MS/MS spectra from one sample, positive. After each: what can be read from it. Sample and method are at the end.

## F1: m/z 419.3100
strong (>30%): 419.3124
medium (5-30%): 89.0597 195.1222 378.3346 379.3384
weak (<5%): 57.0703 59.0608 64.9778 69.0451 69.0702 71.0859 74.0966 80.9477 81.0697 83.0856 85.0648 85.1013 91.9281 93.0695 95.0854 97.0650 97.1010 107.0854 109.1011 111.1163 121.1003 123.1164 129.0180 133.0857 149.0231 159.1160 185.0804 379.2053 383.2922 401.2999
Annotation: By mass alone: 95.0854 C7H11+, 89.0597 C4H9O2+, 85.1013 C6H13+, 71.0859 C5H11+, 69.0702 C5H9+, 69.0451 C3H5N2+, 57.0703 C4H9+. tR 5.6 min.

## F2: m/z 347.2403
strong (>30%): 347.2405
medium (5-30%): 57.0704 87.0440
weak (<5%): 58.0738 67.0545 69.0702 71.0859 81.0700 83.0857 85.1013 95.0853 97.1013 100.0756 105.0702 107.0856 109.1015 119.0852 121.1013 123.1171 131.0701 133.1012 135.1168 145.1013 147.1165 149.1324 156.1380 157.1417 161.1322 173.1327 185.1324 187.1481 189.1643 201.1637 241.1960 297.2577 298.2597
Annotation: By mass alone: 173.1327 C13H17+, 161.1322 C12H17+, 149.1324 C11H17+, 135.1168 C10H15+, 123.1171 C9H15+, 121.1013 C9H13+, 119.0852 C9H11+, 109.1015 C8H13+, 107.0856 C8H11+, 105.0702 C8H9+, 97.1013 C7H13+, 95.0853 C7H11+, 87.0440 C4H7O2+, 85.1013 C6H13+, 83.0857 C6H11+, 81.0700 C6H9+, 71.0859 C5H11+, 69.0702 C5H9+, 57.0704 C4H9+. tR 5.6 min.

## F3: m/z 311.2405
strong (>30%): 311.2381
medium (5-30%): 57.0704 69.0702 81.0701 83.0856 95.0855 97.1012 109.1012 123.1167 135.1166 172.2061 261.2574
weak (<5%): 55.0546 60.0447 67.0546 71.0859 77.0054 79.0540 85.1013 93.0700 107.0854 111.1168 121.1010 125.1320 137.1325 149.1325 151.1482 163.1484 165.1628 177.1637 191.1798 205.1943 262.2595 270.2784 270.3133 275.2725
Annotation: By mass alone: 172.2061 C11H26N+, 163.1484 C12H19+, 151.1482 C11H19+, 149.1325 C11H17+, 137.1325 C10H17+, 135.1166 C10H15+, 125.1320 C9H17+, 123.1167 C9H15+, 121.1010 C9H13+, 111.1168 C8H15+, 109.1012 C8H13+, 107.0854 C8H11+, 97.1012 C7H13+, 95.0855 C7H11+, 93.0700 C7H9+, 85.1013 C6H13+, 83.0856 C6H11+, 81.0701 C6H9+, 79.0540 C6H7+, 71.0859 C5H11+, 69.0702 C5H9+, 67.0546 C5H7+, 60.0447 C2H6NO+, 57.0704 C4H9+, 55.0546 C4H7+. Ranked ion formulas (unconfirmed): C19H35OS+ (score 0.20, explains 95%). tR 5.6 min.

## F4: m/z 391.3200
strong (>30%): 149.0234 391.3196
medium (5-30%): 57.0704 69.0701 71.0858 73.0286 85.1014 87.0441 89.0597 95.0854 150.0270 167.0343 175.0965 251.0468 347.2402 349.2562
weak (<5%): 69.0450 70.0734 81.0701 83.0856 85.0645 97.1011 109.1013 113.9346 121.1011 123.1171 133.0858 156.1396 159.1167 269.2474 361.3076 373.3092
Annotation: Ion formula probably C25H43O3+. tR 5.6 min.

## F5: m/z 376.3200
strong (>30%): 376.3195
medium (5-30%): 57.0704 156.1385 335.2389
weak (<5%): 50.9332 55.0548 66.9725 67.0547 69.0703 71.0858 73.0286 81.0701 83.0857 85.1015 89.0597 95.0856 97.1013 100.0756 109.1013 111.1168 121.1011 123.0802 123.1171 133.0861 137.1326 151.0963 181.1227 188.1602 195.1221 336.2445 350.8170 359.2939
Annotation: Ion formula probably C22H43NNaO2+. tR 5.6 min.
Peaks:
376.3195 = C22H43NNaO2+ (precursor)
359.2939 = C22H40NaO2+ loss of NH3
181.1227 = C11H17O2+ loss of C11H26NNa
156.1385 = C9H18NO+
137.1326 = C10H17+
123.1171 = C9H15+
123.0802 = C8H11O+
121.1011 = C9H13+
111.1168 = C8H15+
109.1013 = C8H13+
100.0756 = C5H10NO+
97.1013 = C7H13+
95.0856 = C7H11+
85.1015 = C6H13+
83.0857 = C6H11+
81.0701 = C6H9+
73.0286 = C3H5O2+
71.0858 = C5H11+
69.0703 = C5H9+
67.0547 = C5H7+
57.0704 = C4H9+
55.0548 = C4H7+

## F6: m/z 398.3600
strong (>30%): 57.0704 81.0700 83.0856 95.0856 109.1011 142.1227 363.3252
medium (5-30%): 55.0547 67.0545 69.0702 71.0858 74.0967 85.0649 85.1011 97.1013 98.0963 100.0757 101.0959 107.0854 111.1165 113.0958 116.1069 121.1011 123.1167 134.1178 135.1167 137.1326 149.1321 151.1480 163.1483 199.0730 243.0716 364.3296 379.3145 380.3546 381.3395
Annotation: Ion formula probably C24H48NO3+. tR 5.7 min.
Peaks:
380.3546 = C24H46NO2+ loss of H2O
363.3252 = C24H43O2+ loss of H2O + NH3
163.1483 = C12H19+
151.1480 = C11H19+
149.1321 = C11H17+
137.1326 = C10H17+
135.1167 = C10H15+
123.1167 = C9H15+
121.1011 = C9H13+
113.0958 = C7H13O+
111.1165 = C8H15+
109.1011 = C8H13+
107.0854 = C8H11+
101.0959 = C6H13O+
97.1013 = C7H13+
95.0856 = C7H11+
85.1011 = C6H13+
85.0649 = C5H9O+
83.0856 = C6H11+
81.0700 = C6H9+
71.0858 = C5H11+
69.0702 = C5H9+
67.0545 = C5H7+
57.0704 = C4H9+
55.0547 = C4H7+

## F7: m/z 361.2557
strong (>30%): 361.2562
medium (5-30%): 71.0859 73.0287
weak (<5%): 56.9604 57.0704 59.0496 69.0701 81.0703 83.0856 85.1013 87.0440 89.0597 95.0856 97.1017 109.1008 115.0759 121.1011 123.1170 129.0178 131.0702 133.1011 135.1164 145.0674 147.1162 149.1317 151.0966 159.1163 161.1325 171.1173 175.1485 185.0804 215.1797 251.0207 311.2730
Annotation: By mass alone: 171.1173 C13H15+, 161.1325 C12H17+, 159.1163 C12H15+, 149.1317 C11H17+, 147.1162 C11H15+, 135.1164 C10H15+, 133.1011 C10H13+, 123.1170 C9H15+, 121.1011 C9H13+, 115.0759 C6H11O2+, 109.1008 C8H13+, 97.1017 C7H13+, 95.0856 C7H11+, 89.0597 C4H9O2+, 87.0440 C4H7O2+, 85.1013 C6H13+, 83.0856 C6H11+, 81.0703 C6H9+, 73.0287 C3H5O2+, 71.0859 C5H11+, 69.0701 C5H9+, 59.0496 C3H7O+, 57.0704 C4H9+. tR 5.7 min.

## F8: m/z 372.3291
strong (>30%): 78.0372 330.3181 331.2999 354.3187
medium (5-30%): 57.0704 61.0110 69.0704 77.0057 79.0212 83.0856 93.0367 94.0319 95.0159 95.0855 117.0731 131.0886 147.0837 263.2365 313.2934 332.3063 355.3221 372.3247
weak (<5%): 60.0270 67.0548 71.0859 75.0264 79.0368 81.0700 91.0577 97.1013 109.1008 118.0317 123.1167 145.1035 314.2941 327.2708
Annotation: Precursor loses H2O to 354.3187, C2H2O to 330.3181. By mass alone: 95.0855 C7H11+, 83.0856 C6H11+, 69.0704 C5H9+, 57.0704 C4H9+. tR 5.8 min.

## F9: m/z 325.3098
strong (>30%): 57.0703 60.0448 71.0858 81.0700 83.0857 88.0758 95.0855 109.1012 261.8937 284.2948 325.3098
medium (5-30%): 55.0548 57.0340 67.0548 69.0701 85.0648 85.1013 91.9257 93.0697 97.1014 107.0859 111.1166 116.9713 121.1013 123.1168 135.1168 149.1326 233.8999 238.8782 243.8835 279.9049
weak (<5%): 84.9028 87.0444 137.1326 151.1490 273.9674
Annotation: Composition C21H41O2+; not identified further. tR 5.8 min.
Peaks:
325.3098 = C21H41O2+ (precursor)
151.1490 = C11H19+ loss of C10H22O2
149.1326 = C11H17+ loss of C10H24O2
137.1326 = C10H17+ loss of C11H24O2
135.1168 = C10H15+ loss of C11H26O2
123.1168 = C9H15+
121.1013 = C9H13+
111.1166 = C8H15+
109.1012 = C8H13+
107.0859 = C8H11+
97.1014 = C7H13+
95.0855 = C7H11+
93.0697 = C7H9+
87.0444 = C4H7O2+
85.1013 = C6H13+
85.0648 = C5H9O+
83.0857 = C6H11+
81.0700 = C6H9+
71.0858 = C5H11+
69.0701 = C5H9+
67.0548 = C5H7+
57.0703 = C4H9+
57.0340 = C3H5O+
55.0548 = C4H7+

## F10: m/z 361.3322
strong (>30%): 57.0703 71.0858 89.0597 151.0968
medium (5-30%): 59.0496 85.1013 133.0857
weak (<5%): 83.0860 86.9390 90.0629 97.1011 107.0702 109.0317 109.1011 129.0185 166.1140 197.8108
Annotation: Tentatively 2-[2-(2-pentadecoxyethoxy)ethoxy]ethanol, CCCCCCCCCCCCCCCOCCOCCOCCO or a related isomer (C21H44O4, [M+H]+). tR 5.8 min.
Possible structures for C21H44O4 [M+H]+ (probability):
2-[2-(2-pentadecoxyethoxy)ethoxy]ethanol, CCCCCCCCCCCCCCCOCCOCCOCCO 0.66
something else 0.34
Peaks:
151.0968 = C6H15O4+
85.1013 = C6H13+
71.0858 = C5H11+
59.0496 = C3H7O+
57.0703 = C4H9+

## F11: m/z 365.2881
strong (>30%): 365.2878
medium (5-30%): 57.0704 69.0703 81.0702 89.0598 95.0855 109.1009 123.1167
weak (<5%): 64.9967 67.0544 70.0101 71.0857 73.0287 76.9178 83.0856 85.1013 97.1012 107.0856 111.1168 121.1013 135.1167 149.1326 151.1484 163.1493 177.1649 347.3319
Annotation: Ranked ion formulas (unconfirmed): C19H41O6+ (score 0.53, explains 93%). The first would be C19H40O6 as [M+H]+. If C19H41O6+: fragment formulas: 177.1649 C13H21+, 151.1484 C11H19+, 149.1326 C11H17+, 135.1167 C10H15+, 123.1167 C9H15+, 121.1013 C9H13+, 111.1168 C8H15+, 109.1009 C8H13+, 107.0856 C8H11+, 97.1012 C7H13+, 95.0855 C7H11+, 89.0598 C4H9O2+, 85.1013 C6H13+, 83.0856 C6H11+, 81.0702 C6H9+, 73.0287 C3H5O2+, 71.0857 C5H11+, 69.0703 C5H9+, 67.0544 C5H7+, 57.0704 C4H9+. tR 5.8 min.

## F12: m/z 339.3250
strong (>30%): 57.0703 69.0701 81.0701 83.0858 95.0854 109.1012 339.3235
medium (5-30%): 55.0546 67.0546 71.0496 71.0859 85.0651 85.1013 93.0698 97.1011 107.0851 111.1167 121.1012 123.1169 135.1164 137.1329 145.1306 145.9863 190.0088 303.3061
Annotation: Tentatively 8-hydroxydocosanoic acid, CCCCCCCCCCCCCCC(O)CCCCCCC(=O)O or a related isomer (C22H44O3, [M+H-H2O]+). tR 5.8 min.
Peaks:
339.3235 = C22H43O2+ (precursor)
303.3061 = C22H39+ loss of 2 H2O
137.1329 = C10H17+
135.1164 = C10H15+
123.1169 = C9H15+
121.1012 = C9H13+
111.1167 = C8H15+
109.1012 = C8H13+
107.0851 = C8H11+
97.1011 = C7H13+
95.0854 = C7H11+
93.0698 = C7H9+
85.1013 = C6H13+
85.0651 = C5H9O+
83.0858 = C6H11+
81.0701 = C6H9+
71.0859 = C5H11+
71.0496 = C4H7O+
69.0701 = C5H9+
67.0546 = C5H7+
57.0703 = C4H9+
55.0546 = C4H7+

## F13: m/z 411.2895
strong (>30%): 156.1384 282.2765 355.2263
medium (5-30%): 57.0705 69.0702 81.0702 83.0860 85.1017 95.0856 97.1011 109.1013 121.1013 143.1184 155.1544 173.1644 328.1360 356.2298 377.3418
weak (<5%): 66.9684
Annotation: Precursor loses C4H8 to 355.2263. By mass alone: 155.1544 C9H19N2+, 143.1184 C7H15N2O+, 121.1013 C9H13+, 109.1013 C8H13+, 97.1011 C7H13+, 95.0856 C7H11+, 85.1017 C6H13+, 83.0860 C6H11+, 81.0702 C6H9+, 69.0702 C5H9+, 57.0705 C4H9+. Ranked ion formulas (unconfirmed): C20H39N6OS+ (score 0.12, explains 84%). tR 5.8 min.

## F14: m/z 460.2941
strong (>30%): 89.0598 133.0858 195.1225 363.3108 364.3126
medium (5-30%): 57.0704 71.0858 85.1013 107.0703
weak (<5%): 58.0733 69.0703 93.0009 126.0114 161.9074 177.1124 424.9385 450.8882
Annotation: Likely CCCCCCCCCCCCOCCOCCOCCOCCOS(=O)(=O)O or a close isomer (C20H42O8S, [M+NH4]+). tR 5.9 min.
Possible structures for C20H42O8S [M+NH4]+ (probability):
CCCCCCCCCCCCOCCOCCOCCOCCOS(=O)(=O)O 0.73
something else 0.27
Peaks:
363.3108 = C20H43O5+ loss of H3NO3S
195.1225 = C8H19O5+
177.1124 = C8H17O4+
133.0858 = C6H13O3+
107.0703 = C4H11O3+
89.0598 = C4H9O2+
85.1013 = C6H13+
71.0858 = C5H11+
57.0704 = C4H9+

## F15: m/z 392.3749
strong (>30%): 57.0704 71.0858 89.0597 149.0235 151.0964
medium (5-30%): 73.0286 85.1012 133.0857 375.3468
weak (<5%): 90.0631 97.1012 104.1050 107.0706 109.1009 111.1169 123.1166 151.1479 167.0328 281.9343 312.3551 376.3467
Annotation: Tentatively 2-[2-(2-hexadecoxyethoxy)ethoxy]ethanol, CCCCCCCCCCCCCCCCOCCOCCOCCO or a related isomer (C22H46O4, [M+NH4]+). tR 5.9 min.
Possible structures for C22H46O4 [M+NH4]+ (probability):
2-[2-(2-hexadecoxyethoxy)ethoxy]ethanol, CCCCCCCCCCCCCCCCOCCOCCOCCO 0.51
2-[2-[2-(2-hexyldecoxy)ethoxy]ethoxy]ethanol, CCCCCCCCC(CCCCCC)COCCOCCOCCO 0.04
CC(C)CCCCCCCCCCCCCOCCOCCOCCO (in silico) 0.03
something else 0.42
Peaks:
375.3468 = C22H47O4+ loss of NH3
151.0964 = C6H15O4+
107.0706 = C4H11O3+
85.1012 = C6H13+
73.0286 = C3H5O2+
71.0858 = C5H11+
57.0704 = C4H9+

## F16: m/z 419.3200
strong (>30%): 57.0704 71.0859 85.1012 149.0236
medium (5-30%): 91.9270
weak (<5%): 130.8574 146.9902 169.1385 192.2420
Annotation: By mass alone: 85.1012 C6H13+, 71.0859 C5H11+, 57.0704 C4H9+. Ranked ion formulas (unconfirmed): C23H47O4S+ (score 0.41, explains 81%). tR 6.1 min.

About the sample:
Instrument: Q Exactive
Run type: blank
Title: ONR MouseStudy
Repository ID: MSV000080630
